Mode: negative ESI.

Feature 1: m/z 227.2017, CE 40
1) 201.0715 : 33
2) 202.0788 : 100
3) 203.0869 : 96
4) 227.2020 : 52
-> Ion formula C14H27O2-; adduct and structure open. Some main peaks are unassigned, so the spectrum may be mixed. Elutes at 556 s.

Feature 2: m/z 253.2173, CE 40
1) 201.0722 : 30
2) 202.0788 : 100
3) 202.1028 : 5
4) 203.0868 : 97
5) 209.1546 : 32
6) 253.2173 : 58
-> C16H29O2-; most likely C16H30O2 as [M-H]-. No structure assigned. Some main peaks are unassigned, so the spectrum may be mixed. The spectrum may be mixed. Elutes at 552 s.

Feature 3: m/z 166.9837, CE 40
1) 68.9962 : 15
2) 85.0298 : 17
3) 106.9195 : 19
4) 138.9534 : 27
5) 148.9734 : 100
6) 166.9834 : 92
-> Reads as inorganic or metal-containing ion. Elutes at 554 s.

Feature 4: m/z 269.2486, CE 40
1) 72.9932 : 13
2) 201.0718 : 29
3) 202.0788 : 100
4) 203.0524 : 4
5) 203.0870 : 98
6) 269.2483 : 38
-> Best ion formula, uncertain: C17H33O2-. Some main peaks are unassigned, so the spectrum may be mixed. The spectrum may be mixed. Elutes at 554 s.

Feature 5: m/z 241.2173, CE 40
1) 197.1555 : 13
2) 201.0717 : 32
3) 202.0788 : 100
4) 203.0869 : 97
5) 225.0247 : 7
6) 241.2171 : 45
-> Ion formula C15H29O2-; adduct and structure open. Some main peaks are unassigned, so the spectrum may be mixed. The spectrum may be mixed. Elutes at 555 s.

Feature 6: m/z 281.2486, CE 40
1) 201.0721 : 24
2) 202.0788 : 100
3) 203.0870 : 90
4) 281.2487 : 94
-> Ion formula C18H33O2-; adduct and structure open. Some main peaks are unassigned, so the spectrum may be mixed. Elutes at 558 s.

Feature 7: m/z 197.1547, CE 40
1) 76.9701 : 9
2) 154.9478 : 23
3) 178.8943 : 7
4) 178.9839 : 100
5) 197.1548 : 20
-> Best ion formula, uncertain: C12H21O2-. Some main peaks are unassigned, so the spectrum may be mixed. The spectrum may be mixed. Elutes at 557 s.

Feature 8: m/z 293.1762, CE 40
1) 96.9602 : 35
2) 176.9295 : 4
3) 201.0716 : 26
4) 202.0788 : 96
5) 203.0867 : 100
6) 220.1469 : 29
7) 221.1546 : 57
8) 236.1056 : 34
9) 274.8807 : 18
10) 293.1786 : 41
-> Best ion formula, uncertain: C17H25O4-. Some main peaks are unassigned, so the spectrum may be mixed. Elutes at 554 s.

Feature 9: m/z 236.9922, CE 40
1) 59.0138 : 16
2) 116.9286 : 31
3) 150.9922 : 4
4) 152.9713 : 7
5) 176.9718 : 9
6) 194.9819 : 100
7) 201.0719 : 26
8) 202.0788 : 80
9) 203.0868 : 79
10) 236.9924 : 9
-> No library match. No formula scored well. Precursor loses C2H2O to 194.9819. Small ions: 59.0138 C2H3O2-. Elutes at 556 s.

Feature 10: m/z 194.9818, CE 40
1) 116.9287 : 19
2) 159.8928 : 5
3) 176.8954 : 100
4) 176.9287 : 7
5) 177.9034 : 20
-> Reads as inorganic or metal-containing ion. The spectrum may be mixed. Elutes at 559 s.

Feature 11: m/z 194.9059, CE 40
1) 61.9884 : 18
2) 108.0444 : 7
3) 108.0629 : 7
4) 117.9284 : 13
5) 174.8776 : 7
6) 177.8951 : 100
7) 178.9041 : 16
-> Reads as inorganic or metal-containing ion. Elutes at 556 s.

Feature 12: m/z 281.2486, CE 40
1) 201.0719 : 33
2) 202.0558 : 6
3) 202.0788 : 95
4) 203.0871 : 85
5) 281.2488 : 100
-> Ion formula C18H33O2-; adduct and structure open. Some main peaks are unassigned, so the spectrum may be mixed. Elutes at 552 s.

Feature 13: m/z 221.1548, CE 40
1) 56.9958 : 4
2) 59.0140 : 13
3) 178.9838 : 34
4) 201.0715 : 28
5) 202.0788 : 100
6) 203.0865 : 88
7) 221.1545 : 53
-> Best ion formula, uncertain: C14H21O2-. Some main peaks are unassigned, so the spectrum may be mixed. The spectrum may be mixed. Elutes at 554 s.

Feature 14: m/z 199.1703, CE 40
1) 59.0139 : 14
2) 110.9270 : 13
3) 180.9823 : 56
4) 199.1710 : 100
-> C12H23O2-; most likely C12H24O2 as [M-H]-. No structure assigned. The spectrum may be mixed. Elutes at 553 s.

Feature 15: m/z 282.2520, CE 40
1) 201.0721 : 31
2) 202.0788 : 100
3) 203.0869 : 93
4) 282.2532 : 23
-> Ion formula C18H33O2-; adduct and structure open. What was isolated is the M+1 isotope of that ion. Elutes at 556 s.

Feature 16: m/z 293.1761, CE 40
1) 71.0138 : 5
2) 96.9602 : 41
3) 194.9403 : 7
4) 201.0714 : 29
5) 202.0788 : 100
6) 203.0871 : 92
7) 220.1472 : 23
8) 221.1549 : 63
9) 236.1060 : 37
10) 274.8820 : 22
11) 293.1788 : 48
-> Best ion formula, uncertain: C17H25O4-. Some main peaks are unassigned, so the spectrum may be mixed. Elutes at 559 s.

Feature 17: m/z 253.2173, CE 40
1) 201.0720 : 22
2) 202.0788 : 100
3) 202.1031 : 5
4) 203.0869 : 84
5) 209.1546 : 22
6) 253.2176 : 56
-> C16H29O2-; most likely C16H30O2 as [M-H]-. No structure assigned. Some main peaks are unassigned, so the spectrum may be mixed. The spectrum may be mixed. Elutes at 557 s.

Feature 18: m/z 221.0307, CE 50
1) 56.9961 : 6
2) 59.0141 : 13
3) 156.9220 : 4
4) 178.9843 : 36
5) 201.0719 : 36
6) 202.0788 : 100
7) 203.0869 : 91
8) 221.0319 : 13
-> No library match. No formula scored well. Precursor loses C3H6 to 178.9843. Small ions: 59.0141 C2H3O2-. The spectrum may be mixed. Elutes at 555 s.

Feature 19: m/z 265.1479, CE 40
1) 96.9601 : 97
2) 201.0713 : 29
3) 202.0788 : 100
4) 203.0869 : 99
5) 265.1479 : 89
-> Ion formula C12H25O4S-; adduct and structure open. Some main peaks are unassigned, so the spectrum may be mixed. Elutes at 553 s.

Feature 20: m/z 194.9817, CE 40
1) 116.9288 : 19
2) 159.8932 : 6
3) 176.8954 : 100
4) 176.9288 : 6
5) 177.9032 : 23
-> Reads as inorganic or metal-containing ion. The spectrum may be mixed. Elutes at 552 s.

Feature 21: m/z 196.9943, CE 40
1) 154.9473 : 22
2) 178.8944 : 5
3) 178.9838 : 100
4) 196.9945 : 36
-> Reads as inorganic or metal-containing ion. Elutes at 556 s.

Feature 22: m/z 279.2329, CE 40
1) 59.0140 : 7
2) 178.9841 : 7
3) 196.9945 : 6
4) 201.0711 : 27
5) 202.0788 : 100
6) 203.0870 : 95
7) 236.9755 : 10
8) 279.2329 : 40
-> Best ion formula, uncertain: C18H31O2-. Some main peaks are unassigned, so the spectrum may be mixed. Elutes at 554 s.

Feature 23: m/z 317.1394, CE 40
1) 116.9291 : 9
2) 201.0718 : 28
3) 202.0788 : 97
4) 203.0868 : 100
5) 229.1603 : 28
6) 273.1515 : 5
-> C18H21O5-; most likely C18H22O5 as [M-H]-. No structure assigned. Elutes at 555 s.
Peak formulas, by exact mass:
  229.1603 C16H21O- (C2O4 lost)

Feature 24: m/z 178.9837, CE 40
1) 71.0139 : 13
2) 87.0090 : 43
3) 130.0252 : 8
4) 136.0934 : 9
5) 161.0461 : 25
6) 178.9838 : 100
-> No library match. No formula scored well. The spectrum may be mixed. Elutes at 554 s.

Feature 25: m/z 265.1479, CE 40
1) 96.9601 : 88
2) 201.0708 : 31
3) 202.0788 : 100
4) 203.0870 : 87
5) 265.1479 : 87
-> Ion formula C12H25O4S-; adduct and structure open. Some main peaks are unassigned, so the spectrum may be mixed. Elutes at 558 s.

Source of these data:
Instrument: Thermo Orbitrap Exploris 120
Preparation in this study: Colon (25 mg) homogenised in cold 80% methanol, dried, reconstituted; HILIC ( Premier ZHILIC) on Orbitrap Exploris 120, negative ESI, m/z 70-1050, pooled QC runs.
Run type: pooled QC
Sample: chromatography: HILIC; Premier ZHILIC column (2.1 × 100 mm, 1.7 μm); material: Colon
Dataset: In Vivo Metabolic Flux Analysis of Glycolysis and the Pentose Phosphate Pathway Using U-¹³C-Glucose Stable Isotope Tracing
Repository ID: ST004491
